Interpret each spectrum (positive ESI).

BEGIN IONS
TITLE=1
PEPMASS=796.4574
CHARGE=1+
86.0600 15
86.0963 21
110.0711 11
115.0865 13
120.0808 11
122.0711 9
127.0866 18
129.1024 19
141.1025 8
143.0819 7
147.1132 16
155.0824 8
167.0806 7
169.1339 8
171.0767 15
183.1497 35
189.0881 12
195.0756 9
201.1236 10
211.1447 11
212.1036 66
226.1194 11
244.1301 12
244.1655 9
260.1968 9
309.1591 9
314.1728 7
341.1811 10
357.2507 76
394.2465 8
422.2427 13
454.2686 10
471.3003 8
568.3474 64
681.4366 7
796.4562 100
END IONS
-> Fragments with one fitting formula: 171.0767 C7H11N2O3+, 169.1339 C9H17N2O+, 147.1132 C6H15N2O2+, 143.0819 C6H11N2O2+, 141.1025 C7H13N2O+, 129.1024 C6H13N2O+, 127.0866 C6H11N2O+, 122.0711 C6H8N3+, 120.0808 C8H10N+, 115.0865 C5H11N2O+, 110.0711 C5H8N3+, 86.0963 C5H12N+, 86.0600 C4H8NO+. Formula: undetermined. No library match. Observed at 3.5 min.

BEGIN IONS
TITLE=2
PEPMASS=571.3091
84.0440 13 C4H6NO+
84.0804 29 C5H10N+
86.0960 49 C5H12N+
110.0709 11 C5H8N3+
115.0861 10 C5H11N2O+
120.0805 12 C8H10N+
122.0706 9 C6H8N3+
129.1018 36 C6H13N2O+
136.0751 11 C8H10NO+
143.1174 23 C7H15N2O+
169.0966 9 C8H13N2O2+
169.1332 17 C9H17N2O+
173.0920 11 C7H13N2O3+
183.1488 69 C10H19N2O+
197.1282 11 C10H17N2O2+
201.1235 8 C9H17N2O3+
211.1440 32 C11H19N2O2+
213.0865 14 C9H13N2O4+
215.1391 13 C10H19N2O3+
226.1184 28 C10H16N3O3+
229.1543 32 C11H21N2O3+
230.1135 37 C9H16N3O4+
233.1282 44 C13H17N2O2+
234.1318 10
244.1288 11 C10H18N3O4+
244.1652 9 C11H22N3O3+
261.1237 12 C14H17N2O3+
262.1381 9
286.1762 100 C13H24N3O4+
291.1707 12 C16H23N2O3+
311.1978 11
321.1813 8 C17H25N2O4+
339.2002 12
341.1815 8
359.1923 34 C15H27N4O6+
543.3381 9
END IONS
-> Ion formula probably C25H43N6O9+. (p = 0.75). Observed at 3.5 min.

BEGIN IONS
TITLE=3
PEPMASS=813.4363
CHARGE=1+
108.0444 8 C6H6NO+
109.0284 30 C6H5O2+
110.0600 14 C6H8NO+
111.0440 10 C6H7O2+
126.0549 44 C6H8NO2+
128.0706 59 C6H10NO2+
138.0551 11 C7H8NO2+
146.0811 12 C6H12NO3+
150.0550 33 C8H8NO2+
159.0765 9 C6H11N2O3+
168.0656 35 C8H10NO3+
170.0813 92 C8H12NO3+
171.0840 9
183.1494 59 C10H19N2O+
187.0717 9 C7H11N2O4+
188.0918 68 C8H14NO4+
189.0948 11
199.1079 12 C9H15N2O3+
200.0552 10 C8H10NO5+
210.0763 31 C10H12NO4+
211.1443 39 C11H19N2O2+
215.1392 12 C10H19N2O3+
217.1186 57 C9H17N2O4+
218.0664 17
246.0973 10 C10H16NO6+
268.1663 10 C13H22N3O3+
294.1818 27 C15H24N3O3+
312.1924 100
318.1662 36
383.1928 8
463.1555 13
498.2562 10
510.2919 8
528.3018 77
597.3234 31
650.2399 10
END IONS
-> Ion C36H61N8O13+, likely [M+H]+ of C36H60N8O13; structure open. This scan alone may not settle the call. (p = 0.78). Observed at 3.5 min.

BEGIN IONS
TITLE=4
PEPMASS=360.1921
70.0651 100 C4H8N+
86.0964 4
98.0600 5 C5H8NO+
116.0707 10 C5H10NO2+
120.0809 8 C8H10N+
126.0551 2
217.1344 18 C13H17N2O+
245.1295 3
263.1402 16 C14H19N2O3+ loss of C5H7NO
END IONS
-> [M+H]+ of C19H25N3O4; probably Pro-Pro-Phe, O=C(O)C(Cc1ccccc1)NC(=O)C1CCCN1C(=O)C1CCCN1 or a near isomer. (p = 0.73). Observed at 3.5 min.
Chance of each structure for C19H25N3O4 [M+H]+: Pro-Pro-Phe, O=C(O)C(Cc1ccccc1)NC(=O)C1CCCN1C(=O)C1CCCN1: 0.73; not listed: 0.27

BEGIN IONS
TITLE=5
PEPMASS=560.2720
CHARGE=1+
120.0806 20 C8H10N+
141.1021 26 C7H13N2O+
169.0970 18 C8H13N2O2+
217.1336 6 C13H17N2O+
245.1132 100 C10H17N2O5+
298.1551 3
316.1653 10 C17H22N3O3+
392.1818 11 C19H26N3O6+
560.2701 6 C27H38N5O8+ (precursor)
END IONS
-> [M+H]+ of C27H37N5O8; probably CC(N)C(=O)N1CCCC1C(=O)NC(Cc1ccccc1)C(=O)N1CCCC1C(=O)NC(CCC(=O)O)C(=O)O or a near isomer. (p = 0.77). Observed at 3.5 min.
Chance of each structure for C27H37N5O8 [M+H]+: CC(N)C(=O)N1CCCC1C(=O)NC(Cc1ccccc1)C(=O)N1CCCC1C(=O)NC(CCC(=O)O)C(=O)O: 0.77; not listed: 0.23

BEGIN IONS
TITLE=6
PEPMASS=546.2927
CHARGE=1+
72.0807 30 C4H10N+
84.0443 5 C4H6NO+
84.0807 8 C5H10N+
86.0964 50 C5H12N+
102.0549 3
110.0711 5 C5H8N3+
115.0869 3
116.0707 19 C5H10NO2+
129.1024 8 C6H13N2O+
136.0759 10 C8H10NO+
143.1181 11 C7H15N2O+
159.0921 3
171.1133 3
173.1289 3
185.1650 6 C10H21N2O+
187.1083 8 C8H15N2O3+
187.1446 10 C9H19N2O2+
197.1290 13 C10H17N2O2+
201.1237 3
213.0989 4
213.1609 3
215.1033 3
215.1399 9 C10H19N2O3+
217.0828 3
226.1563 3
233.1294 100 C13H17N2O2+
245.0777 5 C9H13N2O6+
261.1244 74 C14H17N2O3+
268.1673 6
279.1357 16 C17H17N3O+•
281.1627 4
296.1988 11
314.2094 4
332.1828 13 C14H26N3O6+
376.1890 36 C21H28O6+•
528.3169 8
END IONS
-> Tentatively CC(N)C(=O)NC(C(=O)N1CCCC1C(=O)NC(Cc1ccc(O)cc1)C(=O)N1CCCC1C(=O)O)C(C)C or a related isomer (C27H39N5O7, [M+H]+). (p = 0.51). Observed at 3.5 min.

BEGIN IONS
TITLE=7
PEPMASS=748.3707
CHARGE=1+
84.0820 11
115.0885 2
116.0724 6
120.0826 3
129.1043 16
130.0884 5
147.1153 15
167.0845 6 C5H15N2O2S+
185.0954 10 C13H13O+
209.1321 2
215.0887 2
217.1376 32 C10H21N2OS+
226.1217 3
226.1593 21 C16H20N+
233.1000 18
243.0844 5
244.1089 2
244.1375 9
244.1701 100 C16H22NO+
245.1333 12 C19H17+
261.0954 16
293.1377 4 C16H21O5+
321.1331 2
331.1677 3
340.1390 5
358.1508 5
363.1435 2
391.2426 7
419.1991 2
428.2233 20
477.2256 3
488.2961 30
505.2217 3
619.3390 5
730.3736 5
END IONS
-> [M+H]+ of C35H53N7O9S; probably CSCCC(NC(=O)C(N)CCC(=O)O)C(=O)N1CCCC1C(=O)NC(Cc1ccccc1)C(=O)N1CCCC1C(=O)NC(CCCCN)C(=O)O or a near isomer. This scan alone may not settle the call. (p = 0.72). Observed at 3.5 min.
Chance of each structure for C35H53N7O9S [M+H]+: CSCCC(NC(=O)C(N)CCC(=O)O)C(=O)N1CCCC1C(=O)NC(Cc1ccccc1)C(=O)N1CCCC1C(=O)NC(CCCCN)C(=O)O: 0.72; not listed: 0.28

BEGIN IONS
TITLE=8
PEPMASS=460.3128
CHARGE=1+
70.0650 100 C4H8N+
71.0684 7
72.0807 58 C4H10N+
74.0235 8 C2H4NO2+
75.0261 7
84.0443 20 C4H6NO+
84.0808 14 C5H10N+
86.0963 67 C5H12N+
87.0442 5 C4H7O2+
89.0596 89
110.0712 16 C5H8N3+
116.0708 6 C5H10NO2+
120.0808 78 C8H10N+
122.0712 6 C6H8N3+
127.0866 13 C6H11N2O+
129.1023 18 C6H13N2O+
130.0500 8 C5H8NO3+
133.0860 57
143.1180 26 C7H15N2O+
148.0608 6 C5H10NO4+
149.0266 5
157.0972 7 C7H13N2O2+
159.0921 8 C10H11N2+
166.0536 53 C11H6N2+•
171.1133 13 C8H15N2O2+
177.1128 14
188.0709 6 C11H10NO2+
211.1077 5 C10H15N2O3+
215.1387 5 C10H19N2O3+
228.1347 7 C10H18N3O3+
240.1355 6
249.1241 8 C13H17N2O3+
256.1299 5 C11H18N3O4+
267.1506 18
313.1236 9
415.2565 10 C19H35N4O6+ loss of C2H7N
END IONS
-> Ion formula probably C21H42N5O6+. This spectrum alone may not be enough to confirm it. (p = 0.61). Observed at 3.6 min.

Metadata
Organism or sample type: Escherichia coli
Acquired on: Orbitrap ID-X
Preparation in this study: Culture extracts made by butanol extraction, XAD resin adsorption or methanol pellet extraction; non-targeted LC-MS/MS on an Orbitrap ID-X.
Method: Orbitrap ID-X LC-MS/MS
Extract: XAD resin
Project: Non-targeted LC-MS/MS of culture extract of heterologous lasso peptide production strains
